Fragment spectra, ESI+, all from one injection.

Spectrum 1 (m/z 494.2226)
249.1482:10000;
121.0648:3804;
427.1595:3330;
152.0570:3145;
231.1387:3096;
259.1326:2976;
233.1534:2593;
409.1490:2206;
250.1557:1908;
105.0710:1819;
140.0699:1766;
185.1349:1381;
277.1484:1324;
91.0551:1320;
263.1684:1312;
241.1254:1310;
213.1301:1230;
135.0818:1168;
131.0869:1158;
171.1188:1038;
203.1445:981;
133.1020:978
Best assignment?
Fragments with one fitting formula: 133.1020 C10H13+, 105.0710 C8H9+, 91.0551 C7H7+. RT = 223 s

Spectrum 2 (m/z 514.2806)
514.2778:10000 "C29H40NO7+ (precursor)";
177.0546:9497 "C10H9O3+";
328.1545:3591 "C19H22NO4+";
145.0301:2729;
105.0706:1520 "C8H9+";
140.0695:991 "C7H10NO2+";
298.1123:939;
81.0705:711 "C6H9+";
314.1415:644;
79.0549:614 "C6H7+";
109.1019:565 "C8H13+";
300.1253:564 "C17H18NO4+";
349.2443:551;
298.1469:532;
229.1463:521;
135.0818:492;
145.1027:471;
404.1729:467 "C21H26NO7+";
177.9931:462;
184.0757:456 "C12H10NO+";
452.0379:444;
407.0683:422
Which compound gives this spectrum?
Ion formula probably C29H40NO7+. Estimated probability 0.57. RT = 227 s

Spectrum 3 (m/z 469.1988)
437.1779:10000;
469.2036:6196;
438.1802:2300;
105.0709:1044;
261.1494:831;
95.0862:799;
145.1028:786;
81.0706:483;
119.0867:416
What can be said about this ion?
Fragments with one fitting formula: 105.0709 C8H9+, 95.0862 C7H11+. RT = 258 s

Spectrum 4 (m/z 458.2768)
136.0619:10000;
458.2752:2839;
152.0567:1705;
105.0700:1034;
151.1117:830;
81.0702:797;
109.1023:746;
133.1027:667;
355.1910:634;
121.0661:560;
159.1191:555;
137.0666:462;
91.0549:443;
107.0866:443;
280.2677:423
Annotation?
Fragments with one fitting formula: 109.1023 C8H13+, 105.0700 C8H9+, 81.0702 C6H9+. RT = 268 s

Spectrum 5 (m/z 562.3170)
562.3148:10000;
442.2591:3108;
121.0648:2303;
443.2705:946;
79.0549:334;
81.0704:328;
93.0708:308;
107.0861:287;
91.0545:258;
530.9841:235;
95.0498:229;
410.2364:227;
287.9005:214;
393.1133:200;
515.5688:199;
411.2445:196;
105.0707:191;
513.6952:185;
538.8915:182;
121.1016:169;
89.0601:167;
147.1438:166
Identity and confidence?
Fragments with one fitting formula: 121.1016 C9H13+, 107.0861 C8H11+, 105.0707 C8H9+, 95.0498 C6H7O+, 93.0708 C7H9+, 91.0545 C7H7+, 89.0601 C4H9O2+, 81.0704 C6H9+, 79.0549 C6H7+. Tentative formulas, best first: C31H48NO6S+ (78% of fragment height). RT = 273 s

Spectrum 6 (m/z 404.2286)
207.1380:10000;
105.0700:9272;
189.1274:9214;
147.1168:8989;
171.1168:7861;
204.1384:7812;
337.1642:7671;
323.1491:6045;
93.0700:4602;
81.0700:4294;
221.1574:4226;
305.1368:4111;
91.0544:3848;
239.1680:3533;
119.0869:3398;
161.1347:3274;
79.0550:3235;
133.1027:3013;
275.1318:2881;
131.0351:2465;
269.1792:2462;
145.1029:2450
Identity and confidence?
Fragments with one fitting formula: 171.1168 C13H15+, 147.1168 C11H15+, 105.0700 C8H9+, 93.0700 C7H9+, 91.0544 C7H7+, 81.0700 C6H9+, 79.0550 C6H7+. Often a marker: 91.0544 (benzyl or tropylium); isomers are possible. RT = 273 s

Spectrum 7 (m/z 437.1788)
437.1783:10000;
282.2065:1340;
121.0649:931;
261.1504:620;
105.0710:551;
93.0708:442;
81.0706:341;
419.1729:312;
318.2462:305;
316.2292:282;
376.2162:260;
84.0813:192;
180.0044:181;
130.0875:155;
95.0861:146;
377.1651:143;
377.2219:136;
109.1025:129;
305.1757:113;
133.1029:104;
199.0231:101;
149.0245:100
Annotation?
Fragments with one fitting formula: 130.0875 C6H12NO2+, 105.0710 C8H9+, 95.0861 C7H11+, 93.0708 C7H9+, 84.0813 C5H10N+, 81.0706 C6H9+. RT = 276 s

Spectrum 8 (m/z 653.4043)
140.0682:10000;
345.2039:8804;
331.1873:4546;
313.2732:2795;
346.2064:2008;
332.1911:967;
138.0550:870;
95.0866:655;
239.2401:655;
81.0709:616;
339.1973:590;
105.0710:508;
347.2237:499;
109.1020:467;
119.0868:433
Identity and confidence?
Fragments with one fitting formula: 105.0710 C8H9+, 95.0866 C7H11+, 81.0709 C6H9+. RT = 302 s

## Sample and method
Organism or sample type: Zea mays with Bacillus subtilis
MS platform: Q-Exactive
Preparation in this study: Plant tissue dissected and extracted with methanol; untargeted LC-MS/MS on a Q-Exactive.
Extract: methanol
Material: corn plant tissue
Treatment: Bacillus subtilis inoculation
Title: Corn-Bacillus Interaction V
Keywords: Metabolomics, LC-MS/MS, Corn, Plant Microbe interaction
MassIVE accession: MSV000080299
